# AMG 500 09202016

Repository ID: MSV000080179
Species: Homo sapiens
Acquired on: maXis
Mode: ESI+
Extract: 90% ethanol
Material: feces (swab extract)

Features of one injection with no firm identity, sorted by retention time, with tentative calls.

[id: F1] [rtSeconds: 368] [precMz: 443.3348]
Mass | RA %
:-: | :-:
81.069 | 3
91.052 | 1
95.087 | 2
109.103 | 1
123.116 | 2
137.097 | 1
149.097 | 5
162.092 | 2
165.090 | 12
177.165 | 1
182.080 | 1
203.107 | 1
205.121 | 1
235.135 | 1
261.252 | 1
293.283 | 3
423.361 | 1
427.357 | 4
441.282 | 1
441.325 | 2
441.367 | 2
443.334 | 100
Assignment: The ion is C23H48NaO6+. This ion alone may not settle the call.

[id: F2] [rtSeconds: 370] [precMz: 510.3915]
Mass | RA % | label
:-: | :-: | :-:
86.096 | 11 | C5H12N+
87.053 | 2 | 
87.099 | 1 | 
89.058 | 2 | 
91.051 | 2 | 
98.983 | 2 | 
104.106 | 54 | C5H14NO+
105.111 | 2 | 
125.000 | 23 | C2H6O4P+
133.103 | 2 | 
142.028 | 3 | 
166.063 | 5 | C5H13NO3P+
181.023 | 2 | 
184.072 | 33 | C5H15NO4P+
185.076 | 2 | 
271.258 | 2 | 
367.322 | 2 | 
369.339 | 3 | 
507.301 | 4 | 
508.292 | 5 | 
508.374 | 20 | 
510.391 | 100 | C26H57NO6P+ (precursor)
Assignment: Ion C26H57NO6P+, likely [M+H]+ of C26H56NO6P; structure open. Likely class: Glycerophospholipids. Estimated probability 0.94.

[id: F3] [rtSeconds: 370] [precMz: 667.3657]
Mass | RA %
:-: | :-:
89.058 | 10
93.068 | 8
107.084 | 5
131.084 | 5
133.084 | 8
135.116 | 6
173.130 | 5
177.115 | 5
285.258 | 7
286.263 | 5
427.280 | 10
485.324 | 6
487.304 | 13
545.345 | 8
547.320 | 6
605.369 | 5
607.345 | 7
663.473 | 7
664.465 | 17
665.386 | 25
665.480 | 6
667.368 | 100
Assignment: Fragments with one fitting formula: 135.116 C10H15+.

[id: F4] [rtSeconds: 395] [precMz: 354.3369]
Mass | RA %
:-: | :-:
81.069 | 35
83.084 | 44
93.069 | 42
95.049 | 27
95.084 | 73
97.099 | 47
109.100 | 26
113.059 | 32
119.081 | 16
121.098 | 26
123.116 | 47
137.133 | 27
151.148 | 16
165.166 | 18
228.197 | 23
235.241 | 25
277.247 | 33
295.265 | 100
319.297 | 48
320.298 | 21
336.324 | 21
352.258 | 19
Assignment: The ion is C22H44NO2+.

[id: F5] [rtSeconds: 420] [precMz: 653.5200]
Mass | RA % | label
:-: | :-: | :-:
85.100 | 38 | C6H13+
87.044 | 22 | C4H7O2+
89.059 | 100 | 
91.074 | 9 | C4H11O2+
99.116 | 15 | C7H15+
113.130 | 12 | 
117.090 | 26 | C6H13O2+
131.106 | 29 | C7H15O2+
133.085 | 14 | 
169.196 | 27 | 
175.133 | 12 | C9H19O3+
177.110 | 26 | 
213.221 | 22 | C14H29O+
235.153 | 10 | C11H23O5+
257.247 | 64 | C16H33O2+
258.256 | 12 | 
283.264 | 73 | 
284.265 | 17 | 
301.277 | 10 | 
309.276 | 19 | C20H37O2+
650.394 | 17 | 
651.404 | 13 | 
Assignment: Ion C35H73O10+, likely [M+H]+ of C35H72O10; structure open. Likely class: Organooxygen compounds. Estimated probability 0.75.
Chance of each structure for C35H72O10 [M+H]+: CCCCCCCCCCCCCCCCCOCCOCCOCCOCCOCCOCCOCCOCCOCCO (0.30); not listed (0.70)

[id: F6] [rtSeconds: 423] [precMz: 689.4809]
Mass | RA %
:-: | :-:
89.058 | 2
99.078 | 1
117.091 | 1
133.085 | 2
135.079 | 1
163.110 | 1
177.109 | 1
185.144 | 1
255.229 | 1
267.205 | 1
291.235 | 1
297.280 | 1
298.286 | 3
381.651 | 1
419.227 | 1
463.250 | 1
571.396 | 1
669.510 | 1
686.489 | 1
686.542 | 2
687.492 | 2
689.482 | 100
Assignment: Fragments with one fitting formula: 133.085 C6H13O3+, 117.091 C6H13O2+. Often a marker: 133.085 (polyethylene glycol unit); isomers are possible.

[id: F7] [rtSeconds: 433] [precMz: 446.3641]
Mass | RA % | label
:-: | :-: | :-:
81.069 | 2 | 
95.086 | 2 | 
115.053 | 3 | 
117.070 | 13 | C9H9+
118.073 | 1 | 
144.080 | 2 | 
145.063 | 8 | C10H9O+
146.071 | 2 | 
149.094 | 2 | 
155.058 | 3 | 
162.091 | 100 | C10H12NO+
163.094 | 10 | 
165.091 | 6 | C10H13O2+
180.101 | 17 | C10H14NO2+
181.107 | 1 | 
183.173 | 1 | 
205.119 | 1 | 
297.279 | 17 | 
298.279 | 3 | 
427.357 | 3 | 
443.365 | 1 | 
446.362 | 9 | C28H48NO3+ (precursor)
Assignment: Tentative composition C28H48NO3+. Estimated probability 0.65.

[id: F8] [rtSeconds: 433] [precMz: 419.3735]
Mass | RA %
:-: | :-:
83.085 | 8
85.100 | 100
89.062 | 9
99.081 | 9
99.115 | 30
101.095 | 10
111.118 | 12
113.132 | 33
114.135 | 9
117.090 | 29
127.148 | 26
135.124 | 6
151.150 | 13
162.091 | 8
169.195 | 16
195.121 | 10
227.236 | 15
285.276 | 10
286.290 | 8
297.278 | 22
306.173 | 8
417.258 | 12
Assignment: Fragments with one fitting formula: 117.090 C6H13O2+, 113.132 C8H17+, 99.081 C6H11O+, 83.085 C6H11+.

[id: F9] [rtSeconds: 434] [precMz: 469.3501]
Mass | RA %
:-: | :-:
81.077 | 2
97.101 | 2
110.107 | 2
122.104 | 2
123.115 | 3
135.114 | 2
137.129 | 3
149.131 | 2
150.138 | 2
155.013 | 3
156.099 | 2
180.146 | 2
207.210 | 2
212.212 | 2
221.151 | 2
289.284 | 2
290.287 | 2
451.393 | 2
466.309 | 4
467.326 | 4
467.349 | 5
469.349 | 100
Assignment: Tentative composition C27H49O6+. A better scan would help confirm this.

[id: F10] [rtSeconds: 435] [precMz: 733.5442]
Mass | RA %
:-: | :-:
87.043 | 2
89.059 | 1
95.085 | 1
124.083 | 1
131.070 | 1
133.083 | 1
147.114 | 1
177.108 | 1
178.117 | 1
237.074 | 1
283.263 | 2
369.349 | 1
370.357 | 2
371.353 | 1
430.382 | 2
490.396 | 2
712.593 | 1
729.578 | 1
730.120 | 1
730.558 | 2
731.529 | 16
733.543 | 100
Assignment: Fragments with one fitting formula: 131.070 C6H11O3+, 95.085 C7H11+, 89.059 C4H9O2+, 87.043 C4H7O2+.

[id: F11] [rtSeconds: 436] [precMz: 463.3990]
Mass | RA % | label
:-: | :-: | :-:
83.084 | 8 | C6H11+
85.100 | 9 | C6H13+
89.060 | 100 | 
97.100 | 6 | C7H13+
107.071 | 5 | 
111.117 | 8 | C8H15+
113.131 | 9 | C8H17+
127.146 | 6 | 
133.085 | 61 | 
134.068 | 5 | 
141.166 | 5 | 
147.117 | 6 | 
151.096 | 7 | C6H15O4+
165.089 | 5 | 
177.115 | 13 | 
239.148 | 29 | C10H23O6+
263.277 | 5 | 
297.285 | 11 | 
333.191 | 6 | 
427.359 | 6 | 
461.376 | 5 | 
463.401 | 15 | C26H55O6+ (precursor)
Assignment: Tentatively 2-[2-[2-[2-(2-hexadecoxyethoxy)ethoxy]ethoxy]ethoxy]ethanol, CCCCCCCCCCCCCCCCOCCOCCOCCOCCOCCO or a related isomer (C26H54O6, [M+H]+). Likely class: Organooxygen compounds. Estimated probability 0.51.
Chance of each structure for C26H54O6 [M+H]+: 2-[2-[2-[2-(2-hexadecoxyethoxy)ethoxy]ethoxy]ethoxy]ethanol, CCCCCCCCCCCCCCCCOCCOCCOCCOCCOCCO (0.42); not listed (0.58)

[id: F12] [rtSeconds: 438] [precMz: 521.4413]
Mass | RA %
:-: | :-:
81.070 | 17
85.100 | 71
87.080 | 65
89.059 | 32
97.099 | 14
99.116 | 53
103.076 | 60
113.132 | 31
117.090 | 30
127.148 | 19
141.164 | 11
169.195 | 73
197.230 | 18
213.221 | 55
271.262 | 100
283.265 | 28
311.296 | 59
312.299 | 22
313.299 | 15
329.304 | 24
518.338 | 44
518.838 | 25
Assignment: Fragments with one fitting formula: 169.195 C12H25+, 141.164 C10H21+, 127.148 C9H19+, 117.090 C6H13O2+, 113.132 C8H17+, 99.116 C7H15+, 89.059 C4H9O2+, 87.080 C5H11O+, 85.100 C6H13+. Often a marker: 89.059 (polyethylene glycol unit); isomers are possible. Tentative formulas, best first: C29H61O7+ (58% of fragment height).

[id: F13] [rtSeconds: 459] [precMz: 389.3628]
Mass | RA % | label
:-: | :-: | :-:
83.086 | 18 | C6H11+
85.064 | 25 | C5H9O+
85.101 | 100 | C6H13+
95.084 | 19 | C7H11+
97.101 | 20 | C7H13+
99.116 | 22 | C7H15+
113.135 | 19 | 
115.062 | 9 | 
117.089 | 16 | 
119.093 | 8 | 
121.102 | 13 | 
127.149 | 20 | 
141.168 | 12 | 
149.023 | 11 | 
149.132 | 11 | C11H17+
175.145 | 10 | 
233.190 | 9 | 
255.267 | 9 | C17H35O+
283.266 | 14 | 
287.277 | 11 | 
369.350 | 12 | 
387.366 | 44 | 
Assignment: Tentative composition C23H49O4+. Estimated probability 0.66.
Chance of each structure for C23H48O4 [M+H]+: 2,2-bis(hydroxymethyl)henicosane-1,3-diol, CCCCCCCCCCCCCCCCCCC(O)C(CO)(CO)CO (0.13); 2-[2-(2-tetradecoxypropoxy)propoxy]propan-1-ol, CCCCCCCCCCCCCCOC(C)COC(C)COC(C)CO (0.07); CCCCCCCCCCCCCCOCC(C)OCC(C)OCC(C)O (0.07); 2-[2-(2-tetradecan-4-yloxypropoxy)propoxy]propan-1-ol, CCCCCCCCCCC(CCC)OC(C)COC(C)COC(C)CO (0.05); not listed (0.68)

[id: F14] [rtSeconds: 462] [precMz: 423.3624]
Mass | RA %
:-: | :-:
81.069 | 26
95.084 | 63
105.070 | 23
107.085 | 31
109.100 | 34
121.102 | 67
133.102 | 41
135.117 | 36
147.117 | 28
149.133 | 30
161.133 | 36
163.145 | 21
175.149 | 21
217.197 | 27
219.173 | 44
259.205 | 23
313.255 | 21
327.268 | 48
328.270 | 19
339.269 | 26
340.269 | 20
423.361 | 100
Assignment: Tentative composition C30H47O+. A better scan would help confirm this.

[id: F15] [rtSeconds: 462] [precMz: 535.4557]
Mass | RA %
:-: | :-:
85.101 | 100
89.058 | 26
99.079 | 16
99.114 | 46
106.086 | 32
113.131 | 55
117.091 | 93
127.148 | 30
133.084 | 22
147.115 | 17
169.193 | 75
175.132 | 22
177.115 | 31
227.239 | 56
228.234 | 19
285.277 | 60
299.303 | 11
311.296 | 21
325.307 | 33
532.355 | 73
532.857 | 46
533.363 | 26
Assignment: Tentative composition C30H63O7+. A better scan would help confirm this.

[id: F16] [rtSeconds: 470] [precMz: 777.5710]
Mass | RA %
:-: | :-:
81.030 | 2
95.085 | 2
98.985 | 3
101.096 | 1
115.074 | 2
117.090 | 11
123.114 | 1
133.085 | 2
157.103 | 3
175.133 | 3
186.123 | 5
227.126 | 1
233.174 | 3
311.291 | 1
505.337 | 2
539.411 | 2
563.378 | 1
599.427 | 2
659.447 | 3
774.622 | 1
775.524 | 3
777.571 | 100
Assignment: Fragments with one fitting formula: 101.096 C6H13O+, 95.085 C7H11+.

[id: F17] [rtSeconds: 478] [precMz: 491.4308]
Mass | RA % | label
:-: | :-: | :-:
83.083 | 6 | 
85.100 | 16 | C6H13+
89.059 | 76 | 
97.100 | 9 | C7H13+
99.116 | 9 | C7H15+
107.067 | 9 | 
111.113 | 10 | 
127.148 | 10 | C9H19+
133.086 | 100 | 
151.100 | 8 | 
165.091 | 10 | C10H13O2+
177.111 | 36 | 
183.212 | 5 | 
203.107 | 5 | 
239.147 | 35 | C10H23O6+
240.151 | 6 | 
311.290 | 6 | 
312.296 | 6 | 
444.359 | 11 | 
447.410 | 5 | 
488.833 | 7 | 
491.430 | 20 | C28H59O6+ (precursor)
Assignment: Ion C28H59O6+, likely [M+H]+ of C28H58O6; structure open. Likely class: Organooxygen compounds. Estimated probability 0.94.
Chance of each structure for C28H58O6 [M+H]+: 2-[2-[2-[2-(2-octadecoxyethoxy)ethoxy]ethoxy]ethoxy]ethanol, CCCCCCCCCCCCCCCCCCOCCOCCOCCOCCOCCO (0.30); not listed (0.70)

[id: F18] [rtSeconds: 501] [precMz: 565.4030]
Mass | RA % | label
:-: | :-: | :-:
85.101 | 18 | C6H13+
105.069 | 9 | C8H9+
109.100 | 7 | C8H13+
113.130 | 10 | 
117.090 | 23 | C6H13O2+
119.084 | 20 | 
121.100 | 8 | C9H13+
127.147 | 11 | C9H19+
133.065 | 57 | C9H9O+
137.097 | 8 | 
145.101 | 10 | C11H13+
185.132 | 11 | 
197.224 | 9 | 
203.143 | 100 | C14H19O+
204.146 | 14 | 
215.143 | 12 | 
269.188 | 9 | C19H25O+
283.205 | 9 | C20H27O+
311.295 | 16 | 
313.308 | 7 | C20H41O2+
363.267 | 11 | C26H35O+
565.404 | 9 | C40H53O2+ (precursor)
Assignment: [M+H]+ of C40H52O2; probably Canthaxanthin (Euglenanone), CC(C=CC=C(C)C=CC1=C(C)C(=O)CCC1(C)C)=CC=CC=C(C)C=CC=C(C)C=CC1=C(C)C(=O)CCC1(C)C or a near isomer. Likely class: Prenol lipids. Estimated probability 0.78.
Chance of each structure for C40H52O2 [M+H]+: Canthaxanthin (Euglenanone), CC(C=CC=C(C)C=CC1=C(C)C(=O)CCC1(C)C)=CC=CC=C(C)C=CC=C(C)C=CC1=C(C)C(=O)CCC1(C)C (0.35); CC(C=CC=C(C)C=CC1=CC(=O)C(C)CC1(C)C)=CC=CC=C(C)C=CC=C(C)C=CC1=C(C)C(=O)CCC1(C)C (0.04); CC(C=CC=C(C)C=CC1=C(C)C(=O)CCC1(C)C)=CC=CC=C(C)C=CC=C(C)C=CC1=C(C)CCC(=O)C1(C)C (0.03); not listed (0.58)

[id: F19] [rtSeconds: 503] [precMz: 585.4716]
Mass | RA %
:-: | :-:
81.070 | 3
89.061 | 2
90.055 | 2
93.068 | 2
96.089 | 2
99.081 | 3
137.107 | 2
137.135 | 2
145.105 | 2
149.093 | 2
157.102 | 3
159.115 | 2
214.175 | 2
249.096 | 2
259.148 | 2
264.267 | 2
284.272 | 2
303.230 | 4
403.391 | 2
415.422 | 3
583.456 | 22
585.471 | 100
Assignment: Fragments with one fitting formula: 90.055 C3H8NO2+, 81.070 C6H9+.

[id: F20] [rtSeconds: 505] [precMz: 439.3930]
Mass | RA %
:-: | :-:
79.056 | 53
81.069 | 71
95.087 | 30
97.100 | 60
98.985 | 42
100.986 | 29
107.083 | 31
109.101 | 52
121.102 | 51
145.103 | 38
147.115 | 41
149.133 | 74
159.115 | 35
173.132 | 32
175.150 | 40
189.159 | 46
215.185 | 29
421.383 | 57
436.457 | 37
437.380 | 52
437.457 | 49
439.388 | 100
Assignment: Fragments with one fitting formula: 173.132 C13H17+, 147.115 C11H15+, 109.101 C8H13+, 97.100 C7H13+.

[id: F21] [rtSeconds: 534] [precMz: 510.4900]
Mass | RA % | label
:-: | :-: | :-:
81.072 | 4 | 
82.068 | 4 | 
86.100 | 4 | 
95.081 | 3 | 
109.101 | 4 | 
207.930 | 3 | 
224.239 | 7 | 
225.240 | 3 | 
236.237 | 100 | C16H30N+
237.239 | 20 | 
252.265 | 3 | 
254.250 | 14 | 
256.265 | 6 | 
264.269 | 44 | 
265.274 | 13 | 
266.272 | 3 | 
282.283 | 5 | 
463.464 | 3 | 
474.467 | 14 | 
492.477 | 59 | C32H62NO2+ (loss of H2O)
493.480 | 11 | 
494.485 | 4 | 
Assignment: Tentatively the lipid Cer 32:1;O2 (C32H63NO3, [M+H]+). A better scan would help confirm this. Estimated probability 0.60.

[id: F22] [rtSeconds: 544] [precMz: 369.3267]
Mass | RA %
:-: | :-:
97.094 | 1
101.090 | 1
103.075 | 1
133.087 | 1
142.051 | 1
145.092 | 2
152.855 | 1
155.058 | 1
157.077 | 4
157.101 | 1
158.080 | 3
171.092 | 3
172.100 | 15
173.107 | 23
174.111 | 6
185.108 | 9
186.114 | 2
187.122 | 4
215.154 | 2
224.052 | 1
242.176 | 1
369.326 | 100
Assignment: Ion C25H41N2+, likely [M+H]+ of C25H40N2; structure open.
